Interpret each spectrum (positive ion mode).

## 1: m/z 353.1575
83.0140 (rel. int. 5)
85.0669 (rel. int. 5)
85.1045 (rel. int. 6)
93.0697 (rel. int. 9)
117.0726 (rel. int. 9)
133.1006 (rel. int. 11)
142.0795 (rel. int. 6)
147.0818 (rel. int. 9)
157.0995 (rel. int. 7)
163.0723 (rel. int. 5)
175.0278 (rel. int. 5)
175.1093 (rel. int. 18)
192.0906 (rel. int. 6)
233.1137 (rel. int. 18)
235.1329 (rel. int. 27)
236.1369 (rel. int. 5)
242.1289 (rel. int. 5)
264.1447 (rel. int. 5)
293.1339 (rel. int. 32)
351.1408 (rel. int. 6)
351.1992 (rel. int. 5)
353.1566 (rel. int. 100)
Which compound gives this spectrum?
Best ion formula, uncertain: C16H26NaO7+. A better scan would help confirm this. Eluted at 2.8 min.
Annotated peaks: m/z 93.0697 C7H9+; m/z 133.1006 C10H13+; m/z 163.0723 C8H12NaO2+; m/z 175.1093 C10H16NaO+; m/z 233.1137 C12H18NaO3+; m/z 235.1329 C14H19O3+; m/z 293.1339 C14H22NaO5+ loss of C2H4O2; m/z 353.1566 precursor

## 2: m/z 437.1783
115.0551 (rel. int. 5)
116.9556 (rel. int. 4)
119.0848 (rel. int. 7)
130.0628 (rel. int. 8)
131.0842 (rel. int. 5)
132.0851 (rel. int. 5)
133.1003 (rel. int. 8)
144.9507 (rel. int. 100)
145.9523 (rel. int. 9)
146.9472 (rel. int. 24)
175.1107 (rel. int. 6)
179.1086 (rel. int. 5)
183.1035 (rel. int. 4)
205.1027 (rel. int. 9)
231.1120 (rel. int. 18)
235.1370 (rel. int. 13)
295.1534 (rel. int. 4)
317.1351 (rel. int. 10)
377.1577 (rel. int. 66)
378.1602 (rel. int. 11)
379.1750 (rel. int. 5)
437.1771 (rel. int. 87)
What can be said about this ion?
Composition C20H30NaO9+; not identified further. A better scan would help confirm this. Eluted at 2.8 min.

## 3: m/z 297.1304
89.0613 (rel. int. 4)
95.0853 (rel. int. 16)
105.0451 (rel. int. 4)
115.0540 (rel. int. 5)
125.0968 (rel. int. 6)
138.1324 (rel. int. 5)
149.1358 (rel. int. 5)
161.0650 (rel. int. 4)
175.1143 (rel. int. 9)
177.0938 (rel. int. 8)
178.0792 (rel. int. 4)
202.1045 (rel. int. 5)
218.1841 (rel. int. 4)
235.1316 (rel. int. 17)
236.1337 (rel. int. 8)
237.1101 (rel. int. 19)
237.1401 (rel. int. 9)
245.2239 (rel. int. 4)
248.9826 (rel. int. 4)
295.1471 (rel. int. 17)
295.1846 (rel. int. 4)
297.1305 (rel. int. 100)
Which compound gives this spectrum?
Composition C13H22NaO6+; not identified further. A better scan would help confirm this. Eluted at 2.8 min.

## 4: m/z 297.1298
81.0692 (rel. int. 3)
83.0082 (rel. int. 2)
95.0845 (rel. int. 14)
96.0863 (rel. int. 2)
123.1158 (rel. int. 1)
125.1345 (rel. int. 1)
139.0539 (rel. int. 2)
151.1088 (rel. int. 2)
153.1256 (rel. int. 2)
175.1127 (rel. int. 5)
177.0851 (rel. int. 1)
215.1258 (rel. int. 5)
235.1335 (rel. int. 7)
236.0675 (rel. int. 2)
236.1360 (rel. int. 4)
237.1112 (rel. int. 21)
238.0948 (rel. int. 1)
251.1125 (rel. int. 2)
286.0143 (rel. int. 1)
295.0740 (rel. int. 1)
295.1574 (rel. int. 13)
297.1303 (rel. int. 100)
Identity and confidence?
Ion C13H22NaO6+, likely [M+Na]+ of C13H22O6; structure open. A better scan would help confirm this. Eluted at 2.8 min.
Ranked candidates for C13H22O6 [M+Na]+: 2,2-bis(acetyloxymethyl)pentyl acetate, CCCC(COC(C)=O)(COC(C)=O)COC(C)=O (17%); (3,5-diacetyloxy-2,4-dimethylpentyl) acetate, CC(=O)OCC(C)C(OC(C)=O)C(C)COC(C)=O (8%); none of these (75%)
Annotated peaks: m/z 81.0692 C6H9+; m/z 95.0845 C7H11+; m/z 123.1158 C9H15+; m/z 139.0539 C11H7+; m/z 151.1088 C8H16NaO+; m/z 237.1112 C13H17O4+ loss of H5NaO2; m/z 297.1303 precursor

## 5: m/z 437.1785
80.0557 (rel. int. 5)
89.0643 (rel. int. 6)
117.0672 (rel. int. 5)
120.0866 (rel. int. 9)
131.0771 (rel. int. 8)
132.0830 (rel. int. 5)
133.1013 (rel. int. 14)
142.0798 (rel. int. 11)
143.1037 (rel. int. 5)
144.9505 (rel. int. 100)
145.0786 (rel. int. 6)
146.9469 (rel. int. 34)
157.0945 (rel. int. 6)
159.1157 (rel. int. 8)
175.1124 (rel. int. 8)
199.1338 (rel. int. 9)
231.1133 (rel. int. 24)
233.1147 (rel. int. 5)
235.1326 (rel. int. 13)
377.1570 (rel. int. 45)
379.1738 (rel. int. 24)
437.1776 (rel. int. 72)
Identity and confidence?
Best ion formula, uncertain: C20H30NaO9+. A better scan would help confirm this. Eluted at 2.8 min.

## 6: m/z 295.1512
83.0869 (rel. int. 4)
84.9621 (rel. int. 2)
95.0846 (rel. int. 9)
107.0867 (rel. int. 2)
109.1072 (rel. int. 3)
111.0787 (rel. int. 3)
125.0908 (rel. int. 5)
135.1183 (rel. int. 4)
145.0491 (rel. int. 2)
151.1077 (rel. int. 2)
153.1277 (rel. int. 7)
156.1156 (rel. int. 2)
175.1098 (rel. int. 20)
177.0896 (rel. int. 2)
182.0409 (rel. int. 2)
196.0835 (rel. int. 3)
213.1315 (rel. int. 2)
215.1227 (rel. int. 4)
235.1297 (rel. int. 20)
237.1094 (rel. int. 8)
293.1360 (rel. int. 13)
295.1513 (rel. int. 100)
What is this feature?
Ion C14H24NaO5+, likely [M+Na]+ of C14H24O5; structure open. Eluted at 2.9 min.

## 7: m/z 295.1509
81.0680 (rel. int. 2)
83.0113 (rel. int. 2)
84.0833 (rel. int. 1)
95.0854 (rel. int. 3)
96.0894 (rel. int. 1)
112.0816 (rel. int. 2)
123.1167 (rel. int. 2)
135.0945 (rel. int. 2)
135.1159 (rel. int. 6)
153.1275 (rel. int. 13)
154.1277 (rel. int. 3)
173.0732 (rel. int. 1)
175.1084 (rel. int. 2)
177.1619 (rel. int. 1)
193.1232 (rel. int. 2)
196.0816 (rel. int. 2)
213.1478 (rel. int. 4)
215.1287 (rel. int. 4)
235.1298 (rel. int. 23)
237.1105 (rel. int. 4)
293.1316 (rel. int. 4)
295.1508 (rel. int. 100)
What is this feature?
Ion C14H24NaO5+, likely [M+Na]+ of C14H24O5; structure open. Eluted at 2.9 min.
Ranked candidates for C14H24O5 [M+Na]+: CC(=O)OC1CC(C(C)(C)O)C(OC(C)=O)CC1C (31%); CC(=O)OCC(C)C1OCC(OC(C)=O)C(C)C1C (5%); CCC1(C(C)C)OC(OC(C)=O)C(OC(C)=O)C1C (5%); [(3R,4S)-2-acetyloxy-4,5,5-triethyloxolan-3-yl] acetate, CCC1C(OC(C)=O)C(OC(C)=O)OC1(CC)CC (4%); none of these (55%)
Annotated peaks: m/z 95.0854 C7H11+; m/z 123.1167 C9H15+; m/z 135.1159 C10H15+; m/z 153.1275 C10H17O+; m/z 175.1084 C10H16NaO+; m/z 213.1478 C12H21O3+ loss of C2H3NaO2; m/z 235.1298 C12H20NaO3+ loss of C2H4O2; m/z 295.1508 precursor

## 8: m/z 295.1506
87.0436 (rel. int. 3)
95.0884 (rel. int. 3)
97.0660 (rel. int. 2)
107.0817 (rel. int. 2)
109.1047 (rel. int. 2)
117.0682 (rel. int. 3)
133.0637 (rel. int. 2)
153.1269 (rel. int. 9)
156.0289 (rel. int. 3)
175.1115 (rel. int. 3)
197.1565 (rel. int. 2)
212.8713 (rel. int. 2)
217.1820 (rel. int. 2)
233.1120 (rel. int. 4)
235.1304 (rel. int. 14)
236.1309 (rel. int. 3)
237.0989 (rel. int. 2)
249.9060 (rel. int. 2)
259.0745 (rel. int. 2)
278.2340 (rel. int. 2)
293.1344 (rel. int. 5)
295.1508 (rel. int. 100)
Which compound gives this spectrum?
Best ion formula, uncertain: C14H24NaO5+. Eluted at 2.9 min.

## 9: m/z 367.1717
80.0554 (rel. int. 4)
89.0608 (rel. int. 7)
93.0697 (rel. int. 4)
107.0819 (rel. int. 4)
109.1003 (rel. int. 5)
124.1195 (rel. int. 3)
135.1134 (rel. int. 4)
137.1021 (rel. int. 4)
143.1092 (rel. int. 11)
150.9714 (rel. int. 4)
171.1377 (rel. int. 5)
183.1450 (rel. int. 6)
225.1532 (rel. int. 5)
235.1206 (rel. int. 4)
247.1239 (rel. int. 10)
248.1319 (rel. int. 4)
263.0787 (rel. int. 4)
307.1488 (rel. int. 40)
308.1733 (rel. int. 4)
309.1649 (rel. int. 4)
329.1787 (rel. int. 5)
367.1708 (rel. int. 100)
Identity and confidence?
Best ion formula, uncertain: C17H28NaO7+. A better scan would help confirm this. Eluted at 2.9 min.

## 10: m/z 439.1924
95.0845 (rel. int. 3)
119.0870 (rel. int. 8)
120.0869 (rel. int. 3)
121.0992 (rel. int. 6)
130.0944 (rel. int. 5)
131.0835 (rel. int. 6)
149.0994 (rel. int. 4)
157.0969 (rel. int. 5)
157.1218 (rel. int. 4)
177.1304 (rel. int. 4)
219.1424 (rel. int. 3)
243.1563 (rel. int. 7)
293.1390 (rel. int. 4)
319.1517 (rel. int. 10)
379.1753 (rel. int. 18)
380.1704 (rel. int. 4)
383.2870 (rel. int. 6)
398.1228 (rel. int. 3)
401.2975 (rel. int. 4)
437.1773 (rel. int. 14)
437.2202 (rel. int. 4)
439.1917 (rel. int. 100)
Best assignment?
Composition C20H32NaO9+; not identified further. A better scan would help confirm this. Eluted at 2.9 min.

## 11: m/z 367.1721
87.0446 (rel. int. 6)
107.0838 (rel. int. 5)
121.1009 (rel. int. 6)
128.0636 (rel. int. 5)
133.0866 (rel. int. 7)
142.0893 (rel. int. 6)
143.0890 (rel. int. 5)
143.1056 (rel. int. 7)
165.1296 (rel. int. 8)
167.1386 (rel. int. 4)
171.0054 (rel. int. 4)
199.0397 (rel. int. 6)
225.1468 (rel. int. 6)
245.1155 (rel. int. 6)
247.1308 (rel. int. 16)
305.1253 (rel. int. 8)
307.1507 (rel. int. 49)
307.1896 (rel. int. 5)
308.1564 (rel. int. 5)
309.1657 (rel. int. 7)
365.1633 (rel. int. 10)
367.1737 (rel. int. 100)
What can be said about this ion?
Best ion formula, uncertain: C17H28NaO7+. Eluted at 2.9 min.
Annotated peaks: m/z 87.0446 C4H7O2+; m/z 121.1009 C9H13+; m/z 143.1056 C8H15O2+; m/z 225.1468 C13H21O3+; m/z 245.1155 C15H17O3+; m/z 247.1308 C13H20NaO3+; m/z 307.1507 C15H24NaO5+ loss of C2H4O2; m/z 309.1657 C15H26NaO5+ loss of C2H2O2; m/z 367.1737 precursor

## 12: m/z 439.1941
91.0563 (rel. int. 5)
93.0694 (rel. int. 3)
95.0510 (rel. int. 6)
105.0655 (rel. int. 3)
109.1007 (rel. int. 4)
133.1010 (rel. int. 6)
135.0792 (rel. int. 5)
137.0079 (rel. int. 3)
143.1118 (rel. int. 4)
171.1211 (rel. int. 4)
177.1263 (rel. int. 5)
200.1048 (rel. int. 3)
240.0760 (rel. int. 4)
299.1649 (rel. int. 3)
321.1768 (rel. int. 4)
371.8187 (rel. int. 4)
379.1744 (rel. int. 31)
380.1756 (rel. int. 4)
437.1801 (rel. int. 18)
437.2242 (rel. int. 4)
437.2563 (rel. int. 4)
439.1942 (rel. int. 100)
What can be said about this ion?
Composition C20H32NaO9+; not identified further. A better scan would help confirm this. Eluted at 2.9 min.

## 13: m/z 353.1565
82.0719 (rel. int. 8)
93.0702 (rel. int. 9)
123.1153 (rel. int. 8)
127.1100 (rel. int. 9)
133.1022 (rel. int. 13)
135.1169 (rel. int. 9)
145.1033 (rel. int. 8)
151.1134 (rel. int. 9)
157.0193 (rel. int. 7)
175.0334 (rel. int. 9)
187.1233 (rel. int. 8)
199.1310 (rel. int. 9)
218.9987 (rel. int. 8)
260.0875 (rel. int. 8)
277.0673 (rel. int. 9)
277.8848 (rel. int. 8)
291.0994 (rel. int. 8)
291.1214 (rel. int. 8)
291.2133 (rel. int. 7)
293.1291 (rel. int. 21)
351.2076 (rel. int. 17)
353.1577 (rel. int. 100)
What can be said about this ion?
Best ion formula, uncertain: C16H26NaO7+. Eluted at 2.9 min.

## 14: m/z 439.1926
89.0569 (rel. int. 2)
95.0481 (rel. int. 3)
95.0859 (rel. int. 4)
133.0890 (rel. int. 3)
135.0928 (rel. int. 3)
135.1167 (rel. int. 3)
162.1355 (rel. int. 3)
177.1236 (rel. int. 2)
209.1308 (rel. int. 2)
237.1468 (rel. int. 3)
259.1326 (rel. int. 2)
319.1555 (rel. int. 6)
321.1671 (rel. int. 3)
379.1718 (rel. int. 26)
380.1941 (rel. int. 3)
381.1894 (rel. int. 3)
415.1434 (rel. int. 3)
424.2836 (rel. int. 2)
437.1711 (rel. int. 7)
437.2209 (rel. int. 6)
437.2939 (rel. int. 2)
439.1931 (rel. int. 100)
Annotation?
Best ion formula, uncertain: C20H32NaO9+. Eluted at 2.9 min.
Annotated peaks: m/z 95.0481 C6H7O+; m/z 95.0859 C7H11+; m/z 135.1167 C10H15+; m/z 177.1236 C10H18NaO+; m/z 237.1468 C14H21O3+; m/z 321.1671 C16H26NaO5+; m/z 379.1718 C18H28NaO7+ loss of C2H4O2; m/z 381.1894 C20H29O7+ loss of H3NaO2; m/z 439.1931 precursor

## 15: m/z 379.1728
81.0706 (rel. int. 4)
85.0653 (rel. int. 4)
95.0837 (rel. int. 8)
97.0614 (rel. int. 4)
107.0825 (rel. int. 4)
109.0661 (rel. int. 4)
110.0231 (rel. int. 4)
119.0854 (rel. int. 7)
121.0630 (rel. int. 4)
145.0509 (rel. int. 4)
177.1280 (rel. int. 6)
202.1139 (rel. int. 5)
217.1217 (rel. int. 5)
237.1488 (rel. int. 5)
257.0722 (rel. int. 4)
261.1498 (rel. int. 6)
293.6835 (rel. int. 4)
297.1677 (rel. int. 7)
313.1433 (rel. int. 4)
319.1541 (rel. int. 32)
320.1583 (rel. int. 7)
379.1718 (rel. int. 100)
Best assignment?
Best ion formula, uncertain: C18H28NaO7+. Eluted at 2.9 min.
Annotated peaks: m/z 81.0706 C6H9+; m/z 85.0653 C5H9O+; m/z 97.0614 C4H10NaO+; m/z 119.0854 C9H11+; m/z 121.0630 C6H10NaO+; m/z 217.1217 C14H17O2+; m/z 237.1488 C14H21O3+; m/z 297.1677 C16H25O5+ loss of C2H3NaO2; m/z 319.1541 C18H23O5+ loss of H5NaO2; m/z 379.1718 precursor

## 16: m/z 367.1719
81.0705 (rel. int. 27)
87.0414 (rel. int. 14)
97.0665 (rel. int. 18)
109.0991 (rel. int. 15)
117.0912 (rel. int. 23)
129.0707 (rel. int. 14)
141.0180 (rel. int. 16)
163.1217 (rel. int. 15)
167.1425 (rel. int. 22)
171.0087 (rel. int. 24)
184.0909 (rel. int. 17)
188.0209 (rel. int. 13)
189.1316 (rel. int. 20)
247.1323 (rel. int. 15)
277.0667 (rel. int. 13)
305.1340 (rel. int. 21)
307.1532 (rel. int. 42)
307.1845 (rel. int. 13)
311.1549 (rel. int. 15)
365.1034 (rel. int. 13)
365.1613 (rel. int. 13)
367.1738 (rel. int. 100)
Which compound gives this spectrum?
Best ion formula, uncertain: C17H28NaO7+. A better scan would help confirm this. Eluted at 2.9 min.

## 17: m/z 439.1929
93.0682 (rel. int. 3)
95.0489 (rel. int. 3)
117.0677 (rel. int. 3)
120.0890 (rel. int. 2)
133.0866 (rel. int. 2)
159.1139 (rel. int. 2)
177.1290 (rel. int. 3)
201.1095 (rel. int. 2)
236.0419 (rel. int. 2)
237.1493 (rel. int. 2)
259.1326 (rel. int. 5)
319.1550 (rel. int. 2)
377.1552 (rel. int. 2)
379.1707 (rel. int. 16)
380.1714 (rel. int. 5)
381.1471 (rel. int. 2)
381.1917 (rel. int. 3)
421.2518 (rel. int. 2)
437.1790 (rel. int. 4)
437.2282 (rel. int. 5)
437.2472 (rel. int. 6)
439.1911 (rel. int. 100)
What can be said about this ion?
Best ion formula, uncertain: C20H32NaO9+. Eluted at 3.0 min.

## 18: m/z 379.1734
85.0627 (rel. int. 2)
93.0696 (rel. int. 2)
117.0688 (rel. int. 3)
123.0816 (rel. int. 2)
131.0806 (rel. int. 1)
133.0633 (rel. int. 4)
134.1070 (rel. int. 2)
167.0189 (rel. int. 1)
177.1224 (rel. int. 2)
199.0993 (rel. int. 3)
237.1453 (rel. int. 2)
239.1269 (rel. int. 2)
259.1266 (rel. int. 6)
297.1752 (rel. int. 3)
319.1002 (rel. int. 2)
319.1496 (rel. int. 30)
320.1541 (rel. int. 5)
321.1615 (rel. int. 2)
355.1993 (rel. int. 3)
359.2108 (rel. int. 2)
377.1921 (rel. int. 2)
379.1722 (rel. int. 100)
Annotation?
Ion C18H28NaO7+, likely [M+Na]+ of C18H28O7; structure open. Likely class: Carboxylic acids and derivatives. A better scan would help confirm this. Eluted at 3.0 min.
Annotated peaks: m/z 93.0696 C7H9+; m/z 117.0688 C9H9+; m/z 167.0189 C4H7O7+; m/z 237.1453 C12H22NaO3+; m/z 239.1269 C13H19O4+; m/z 319.1496 C16H24NaO5+ loss of C2H4O2; m/z 379.1722 precursor

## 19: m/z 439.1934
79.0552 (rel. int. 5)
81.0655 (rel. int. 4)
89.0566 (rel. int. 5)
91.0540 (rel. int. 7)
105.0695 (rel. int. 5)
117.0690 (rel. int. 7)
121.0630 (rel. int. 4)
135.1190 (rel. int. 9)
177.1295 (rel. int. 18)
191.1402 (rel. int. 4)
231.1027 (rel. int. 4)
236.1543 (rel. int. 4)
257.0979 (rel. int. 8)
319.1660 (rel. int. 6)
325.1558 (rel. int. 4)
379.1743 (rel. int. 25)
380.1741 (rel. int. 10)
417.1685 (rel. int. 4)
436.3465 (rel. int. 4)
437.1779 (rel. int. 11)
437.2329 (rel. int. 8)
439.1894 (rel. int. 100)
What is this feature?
Fragments with one fitting formula: 117.0690 C9H9+, 105.0695 C8H9+, 91.0540 C7H7+. Eluted at 3.0 min.

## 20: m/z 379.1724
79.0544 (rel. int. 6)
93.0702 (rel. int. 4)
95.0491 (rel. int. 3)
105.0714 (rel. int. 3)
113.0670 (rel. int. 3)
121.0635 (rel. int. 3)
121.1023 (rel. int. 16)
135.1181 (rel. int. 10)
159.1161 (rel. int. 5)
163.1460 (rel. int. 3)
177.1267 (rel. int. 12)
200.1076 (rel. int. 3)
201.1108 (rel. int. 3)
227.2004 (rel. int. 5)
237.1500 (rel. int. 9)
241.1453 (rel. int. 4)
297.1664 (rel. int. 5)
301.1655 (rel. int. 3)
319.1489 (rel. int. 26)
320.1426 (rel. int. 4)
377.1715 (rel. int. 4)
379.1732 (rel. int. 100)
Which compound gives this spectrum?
Best ion formula, uncertain: C18H28NaO7+. Eluted at 3.0 min.

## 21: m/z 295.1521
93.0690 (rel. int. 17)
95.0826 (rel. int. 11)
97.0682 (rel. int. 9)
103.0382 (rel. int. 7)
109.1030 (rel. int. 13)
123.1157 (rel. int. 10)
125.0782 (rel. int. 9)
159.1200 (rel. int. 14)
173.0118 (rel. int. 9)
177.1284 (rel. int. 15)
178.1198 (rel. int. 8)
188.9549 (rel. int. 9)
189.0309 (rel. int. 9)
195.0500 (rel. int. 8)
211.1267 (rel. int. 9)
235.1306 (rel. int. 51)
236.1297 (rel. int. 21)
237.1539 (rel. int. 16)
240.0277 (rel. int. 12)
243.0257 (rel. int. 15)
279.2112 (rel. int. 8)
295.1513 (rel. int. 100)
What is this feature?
Composition C14H24NaO5+; not identified further. A better scan would help confirm this. Eluted at 3.0 min.

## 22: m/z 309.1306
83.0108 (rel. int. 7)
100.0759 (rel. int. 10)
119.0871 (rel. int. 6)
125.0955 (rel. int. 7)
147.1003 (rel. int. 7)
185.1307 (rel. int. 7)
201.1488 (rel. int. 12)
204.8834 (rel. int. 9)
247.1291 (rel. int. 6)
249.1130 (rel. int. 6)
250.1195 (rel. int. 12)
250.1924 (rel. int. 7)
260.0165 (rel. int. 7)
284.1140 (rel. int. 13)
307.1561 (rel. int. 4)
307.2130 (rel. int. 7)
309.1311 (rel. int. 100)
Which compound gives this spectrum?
Best ion formula, uncertain: C14H22NaO6+. A better scan would help confirm this. Eluted at 3.0 min.

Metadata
Organism: Homo sapiens
Instrument: maXis
Preparation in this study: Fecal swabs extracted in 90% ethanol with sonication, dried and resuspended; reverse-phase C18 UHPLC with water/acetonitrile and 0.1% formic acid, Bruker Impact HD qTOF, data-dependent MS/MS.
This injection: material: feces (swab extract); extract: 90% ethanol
Dataset: AMG 500 09202016
Keywords: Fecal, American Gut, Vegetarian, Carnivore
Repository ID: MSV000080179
